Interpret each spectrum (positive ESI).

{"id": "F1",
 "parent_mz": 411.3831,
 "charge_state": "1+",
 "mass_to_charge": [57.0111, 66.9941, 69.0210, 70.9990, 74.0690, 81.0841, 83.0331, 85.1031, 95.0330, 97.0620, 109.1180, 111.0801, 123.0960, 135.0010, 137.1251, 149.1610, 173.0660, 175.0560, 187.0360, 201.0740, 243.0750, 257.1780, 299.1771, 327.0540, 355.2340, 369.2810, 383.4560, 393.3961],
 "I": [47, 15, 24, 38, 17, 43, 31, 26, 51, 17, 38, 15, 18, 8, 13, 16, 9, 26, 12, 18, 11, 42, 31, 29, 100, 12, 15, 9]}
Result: Unknown. RT 22.6 min.

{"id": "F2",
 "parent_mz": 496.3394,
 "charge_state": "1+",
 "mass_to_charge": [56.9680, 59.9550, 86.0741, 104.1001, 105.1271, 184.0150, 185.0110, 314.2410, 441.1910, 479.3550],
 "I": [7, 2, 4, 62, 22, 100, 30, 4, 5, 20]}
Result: Ion formula probably C24H51NO7P+. RT 22.5 min.

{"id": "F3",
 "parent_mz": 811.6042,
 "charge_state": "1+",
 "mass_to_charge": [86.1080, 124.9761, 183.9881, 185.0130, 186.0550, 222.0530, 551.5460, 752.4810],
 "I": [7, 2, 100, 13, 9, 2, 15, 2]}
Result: Ion formula probably C46H85NO8P+. The selected precursor is its M+1 isotope peak. RT 22.6 min.

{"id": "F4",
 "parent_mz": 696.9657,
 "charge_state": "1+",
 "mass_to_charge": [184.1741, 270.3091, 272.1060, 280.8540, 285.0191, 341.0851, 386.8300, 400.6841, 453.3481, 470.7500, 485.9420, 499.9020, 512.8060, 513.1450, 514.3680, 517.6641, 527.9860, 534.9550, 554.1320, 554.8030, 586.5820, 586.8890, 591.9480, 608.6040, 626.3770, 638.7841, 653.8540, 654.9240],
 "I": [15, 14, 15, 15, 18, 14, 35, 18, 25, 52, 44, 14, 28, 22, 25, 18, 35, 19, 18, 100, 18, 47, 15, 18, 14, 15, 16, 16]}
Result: Reads as inorganic or metal-containing ion. Confidence 0.65. RT 22.6 min.

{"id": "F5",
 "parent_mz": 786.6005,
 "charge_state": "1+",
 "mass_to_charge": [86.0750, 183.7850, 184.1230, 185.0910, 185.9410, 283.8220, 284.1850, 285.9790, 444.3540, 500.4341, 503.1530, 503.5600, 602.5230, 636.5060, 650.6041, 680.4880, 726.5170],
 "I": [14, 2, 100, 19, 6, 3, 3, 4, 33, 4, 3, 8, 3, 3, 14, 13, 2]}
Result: Ion formula probably C44H85NO8P+. RT 22.6 min.

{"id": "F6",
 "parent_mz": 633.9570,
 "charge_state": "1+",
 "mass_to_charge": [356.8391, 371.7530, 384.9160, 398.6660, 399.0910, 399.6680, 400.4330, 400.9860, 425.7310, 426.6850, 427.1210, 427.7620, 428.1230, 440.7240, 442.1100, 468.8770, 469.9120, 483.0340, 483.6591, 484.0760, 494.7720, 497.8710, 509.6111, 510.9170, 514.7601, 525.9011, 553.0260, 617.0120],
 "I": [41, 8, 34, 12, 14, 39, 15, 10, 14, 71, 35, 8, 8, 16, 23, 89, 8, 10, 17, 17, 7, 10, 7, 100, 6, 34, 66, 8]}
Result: Reads as inorganic or metal-containing ion. Confidence 0.65. RT 22.6 min.

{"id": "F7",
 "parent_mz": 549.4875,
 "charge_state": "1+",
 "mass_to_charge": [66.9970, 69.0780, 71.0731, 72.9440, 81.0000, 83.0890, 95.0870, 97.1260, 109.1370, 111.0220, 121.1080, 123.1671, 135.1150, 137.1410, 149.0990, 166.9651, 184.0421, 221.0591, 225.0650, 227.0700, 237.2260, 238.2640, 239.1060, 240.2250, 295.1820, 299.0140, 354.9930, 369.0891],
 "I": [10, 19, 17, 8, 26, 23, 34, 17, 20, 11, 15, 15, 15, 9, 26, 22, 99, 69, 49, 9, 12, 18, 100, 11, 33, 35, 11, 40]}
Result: Composition C35H65O4+; not identified further. A better scan would help confirm this. Much of the strong signal is not assigned to this ion. RT 22.6 min.

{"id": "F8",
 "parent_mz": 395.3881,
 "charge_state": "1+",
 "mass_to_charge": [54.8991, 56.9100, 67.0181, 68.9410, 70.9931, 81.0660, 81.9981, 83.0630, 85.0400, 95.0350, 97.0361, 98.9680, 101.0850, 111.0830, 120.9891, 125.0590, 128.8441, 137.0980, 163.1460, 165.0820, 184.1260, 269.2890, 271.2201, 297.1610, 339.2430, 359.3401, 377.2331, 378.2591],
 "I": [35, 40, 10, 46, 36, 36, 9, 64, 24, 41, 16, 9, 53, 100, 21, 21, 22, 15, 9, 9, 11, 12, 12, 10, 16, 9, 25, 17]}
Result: Not annotated. RT 22.6 min.

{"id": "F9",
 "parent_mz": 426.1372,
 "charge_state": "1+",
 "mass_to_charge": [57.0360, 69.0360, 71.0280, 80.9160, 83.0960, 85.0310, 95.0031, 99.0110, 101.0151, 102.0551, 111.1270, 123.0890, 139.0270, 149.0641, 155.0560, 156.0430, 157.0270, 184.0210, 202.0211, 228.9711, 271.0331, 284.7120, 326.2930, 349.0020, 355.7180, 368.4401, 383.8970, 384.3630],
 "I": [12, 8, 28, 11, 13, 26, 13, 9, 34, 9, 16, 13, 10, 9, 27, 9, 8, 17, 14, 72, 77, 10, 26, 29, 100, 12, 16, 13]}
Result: Unknown. RT 22.6 min.

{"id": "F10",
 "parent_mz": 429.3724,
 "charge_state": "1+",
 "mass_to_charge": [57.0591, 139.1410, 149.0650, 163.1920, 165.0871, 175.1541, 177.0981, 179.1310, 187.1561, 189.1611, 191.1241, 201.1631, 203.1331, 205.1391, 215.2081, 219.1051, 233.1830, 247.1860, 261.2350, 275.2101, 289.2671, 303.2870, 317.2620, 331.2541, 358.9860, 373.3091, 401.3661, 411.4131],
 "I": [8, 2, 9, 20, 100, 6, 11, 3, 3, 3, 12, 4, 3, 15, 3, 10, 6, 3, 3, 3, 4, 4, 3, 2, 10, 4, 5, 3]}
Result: Ion formula probably C29H49O2+. A better scan would help confirm this. Much of the strong signal is not assigned to this ion. RT 22.6 min.

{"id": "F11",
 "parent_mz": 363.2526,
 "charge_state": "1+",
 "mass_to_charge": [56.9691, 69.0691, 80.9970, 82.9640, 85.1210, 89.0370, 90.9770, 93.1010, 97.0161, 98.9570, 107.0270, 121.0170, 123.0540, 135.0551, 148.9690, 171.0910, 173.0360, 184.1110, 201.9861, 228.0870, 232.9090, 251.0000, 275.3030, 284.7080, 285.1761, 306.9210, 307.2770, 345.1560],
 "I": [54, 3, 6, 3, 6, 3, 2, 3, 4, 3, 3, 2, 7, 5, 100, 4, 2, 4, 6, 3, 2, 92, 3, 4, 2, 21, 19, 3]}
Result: Composition C22H35O4+; not identified further. A better scan would help confirm this. Much of the strong signal is not assigned to this ion. RT 22.6 min.

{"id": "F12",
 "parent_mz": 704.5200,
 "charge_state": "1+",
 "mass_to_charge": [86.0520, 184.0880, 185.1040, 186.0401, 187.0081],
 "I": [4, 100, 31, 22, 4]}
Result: A weak lead: PC 30:1, C38H74NO8P, [M+H]+. A better scan would help confirm this. Confidence 0.52. RT 22.6 min.
Assigned peaks: 186.0401 = C7H8NO5+

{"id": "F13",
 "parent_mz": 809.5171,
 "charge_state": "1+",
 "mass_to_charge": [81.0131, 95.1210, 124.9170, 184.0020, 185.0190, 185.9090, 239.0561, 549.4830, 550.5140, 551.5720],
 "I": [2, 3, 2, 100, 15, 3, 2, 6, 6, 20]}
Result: Ion formula probably C41H78O13P+. Another ion of the same compound would help confirm this. RT 22.6 min.

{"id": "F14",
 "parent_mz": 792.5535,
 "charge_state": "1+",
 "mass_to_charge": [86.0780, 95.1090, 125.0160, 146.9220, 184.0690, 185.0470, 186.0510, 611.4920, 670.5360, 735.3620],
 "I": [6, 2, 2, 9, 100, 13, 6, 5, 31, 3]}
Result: Composition C45H79NO8P+; not identified further. RT 22.6 min.

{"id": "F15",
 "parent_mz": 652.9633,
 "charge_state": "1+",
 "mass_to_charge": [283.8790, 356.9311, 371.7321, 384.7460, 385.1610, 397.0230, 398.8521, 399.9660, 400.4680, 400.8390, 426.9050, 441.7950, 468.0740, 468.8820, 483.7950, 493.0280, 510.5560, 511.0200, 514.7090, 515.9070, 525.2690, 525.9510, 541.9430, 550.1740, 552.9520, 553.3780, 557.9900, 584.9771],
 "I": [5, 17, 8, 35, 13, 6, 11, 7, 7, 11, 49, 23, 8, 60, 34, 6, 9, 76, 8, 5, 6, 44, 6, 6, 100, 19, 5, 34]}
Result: Reads as inorganic or metal-containing ion. Confidence 0.65. RT 22.5 min.

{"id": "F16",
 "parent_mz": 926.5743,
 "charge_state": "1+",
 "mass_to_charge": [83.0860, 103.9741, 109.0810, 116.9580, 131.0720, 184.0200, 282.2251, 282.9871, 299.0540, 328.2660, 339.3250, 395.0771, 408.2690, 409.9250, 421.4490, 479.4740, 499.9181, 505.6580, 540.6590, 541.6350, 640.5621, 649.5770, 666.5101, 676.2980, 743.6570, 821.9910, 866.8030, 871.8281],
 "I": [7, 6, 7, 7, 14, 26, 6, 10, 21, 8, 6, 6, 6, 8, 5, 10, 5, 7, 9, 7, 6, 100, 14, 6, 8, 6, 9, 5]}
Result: Ion formula probably C49H85NO13P+. A better scan would help confirm this. Confidence 0.72. RT 22.6 min.
Assigned peaks: 83.0860 = C6H11+; 299.0540 = C16H11O6+; 339.3250 = C22H43O2+; 666.5101 = C43H71O3P+•

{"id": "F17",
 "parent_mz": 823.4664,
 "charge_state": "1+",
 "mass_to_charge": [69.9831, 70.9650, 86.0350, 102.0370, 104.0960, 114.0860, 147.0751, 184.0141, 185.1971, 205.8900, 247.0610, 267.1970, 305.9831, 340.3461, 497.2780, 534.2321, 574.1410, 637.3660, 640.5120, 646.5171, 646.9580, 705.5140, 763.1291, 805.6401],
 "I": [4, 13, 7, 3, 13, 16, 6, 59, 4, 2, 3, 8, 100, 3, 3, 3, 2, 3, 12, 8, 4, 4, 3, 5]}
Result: Ion formula probably C44H74KNaO8P+. Another ion of the same compound would help confirm this. RT 22.5 min.

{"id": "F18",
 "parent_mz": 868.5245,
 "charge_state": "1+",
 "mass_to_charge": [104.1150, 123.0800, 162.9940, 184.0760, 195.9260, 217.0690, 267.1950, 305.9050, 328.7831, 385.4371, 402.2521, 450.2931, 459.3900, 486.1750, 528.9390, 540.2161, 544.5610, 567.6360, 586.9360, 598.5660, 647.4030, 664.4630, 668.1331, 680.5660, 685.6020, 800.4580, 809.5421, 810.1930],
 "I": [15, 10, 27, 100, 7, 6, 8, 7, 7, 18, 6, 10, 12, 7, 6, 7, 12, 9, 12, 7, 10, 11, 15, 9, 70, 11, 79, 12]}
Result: Mass differences fit C5H8 to 800.4580. RT 22.6 min.

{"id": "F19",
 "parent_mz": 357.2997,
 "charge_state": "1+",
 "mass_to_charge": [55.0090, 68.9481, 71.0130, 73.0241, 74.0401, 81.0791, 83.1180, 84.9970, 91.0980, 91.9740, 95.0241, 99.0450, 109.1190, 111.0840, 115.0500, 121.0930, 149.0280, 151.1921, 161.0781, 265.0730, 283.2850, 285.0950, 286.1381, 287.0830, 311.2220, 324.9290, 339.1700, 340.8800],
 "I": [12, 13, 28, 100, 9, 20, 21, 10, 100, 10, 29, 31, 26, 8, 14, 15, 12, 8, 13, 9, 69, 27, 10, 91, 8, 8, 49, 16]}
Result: Unassigned. RT 22.6 min.

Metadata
Species: Homo sapiens
MS platform: Orbitrap Eclipse
Material: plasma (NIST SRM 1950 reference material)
Method: MS/MS in quadrupole linear ion trap
Data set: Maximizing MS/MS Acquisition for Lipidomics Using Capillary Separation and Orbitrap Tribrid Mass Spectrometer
Keywords: lipidomics, nanoLC, tribrid instrument
Repository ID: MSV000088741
